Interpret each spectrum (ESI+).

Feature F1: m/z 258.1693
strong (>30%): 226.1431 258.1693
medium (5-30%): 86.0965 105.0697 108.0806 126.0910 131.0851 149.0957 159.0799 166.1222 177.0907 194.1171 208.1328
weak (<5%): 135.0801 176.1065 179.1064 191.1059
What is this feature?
C13H24NO4+; most likely C13H23NO4 as [M+H]+. No structure assigned. Eluted at 6.0 min.
Peak assignments: 86.0965 C5H12N+; 105.0697 C8H9+; 108.0806 C7H10N+; 126.0910 C7H12NO+; 131.0851 C10H11+; 135.0801 C9H11O+; 149.0957 C10H13O+; 159.0799 C11H11O+ (C2H13NO3 lost); 166.1222 C10H16NO+ (C3H8O3 lost); 177.0907 C11H13O2+ (C2H11NO2 lost); 194.1171 C11H16NO2+ (C2H8O2 lost); 208.1328 C12H18NO2+ (CH6O2 lost); 226.1431 C12H20NO3+ (CH4O lost); 258.1693 C13H24NO4+ precursor

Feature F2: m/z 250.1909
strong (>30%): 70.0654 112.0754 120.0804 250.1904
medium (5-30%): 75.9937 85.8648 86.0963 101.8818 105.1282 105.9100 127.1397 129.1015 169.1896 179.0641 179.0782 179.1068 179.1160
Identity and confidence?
C14H24N3O+; most likely C14H23N3O as [M+H]+. No structure assigned. A better scan would help confirm this. Eluted at 6.0 min.
Peak assignments: 70.0654 C4H8N+; 86.0963 C5H12N+; 112.0754 C6H10NO+; 120.0804 C8H10N+; 129.1015 C6H13N2O+; 250.1904 C14H24N3O+ precursor

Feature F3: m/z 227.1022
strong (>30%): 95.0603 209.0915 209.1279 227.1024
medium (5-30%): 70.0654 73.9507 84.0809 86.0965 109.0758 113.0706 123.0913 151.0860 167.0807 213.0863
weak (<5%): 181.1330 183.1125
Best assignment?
C10H15N2O4+; most likely C10H14N2O4 as [M+H]+. No structure assigned. Eluted at 6.0 min.
Peak assignments: 70.0654 C4H8N+; 84.0809 C5H10N+; 86.0965 C5H12N+; 95.0603 C5H7N2+; 109.0758 C6H9N2+; 113.0706 C5H9N2O+; 123.0913 C7H11N2+; 151.0860 C8H11N2O+ (C2H4O3 lost); 167.0807 C8H11N2O2+ (C2H4O2 lost); 183.1125 C9H15N2O2+ (CO2 lost); 209.0915 C10H13N2O3+ (H2O lost); 213.0863 C9H13N2O4+ (CH2 lost); 227.1024 C10H15N2O4+ precursor

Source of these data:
This injection: method: positive ionization, MS/MS, C18 HPLC-HRMS; run type: pooled QC
Data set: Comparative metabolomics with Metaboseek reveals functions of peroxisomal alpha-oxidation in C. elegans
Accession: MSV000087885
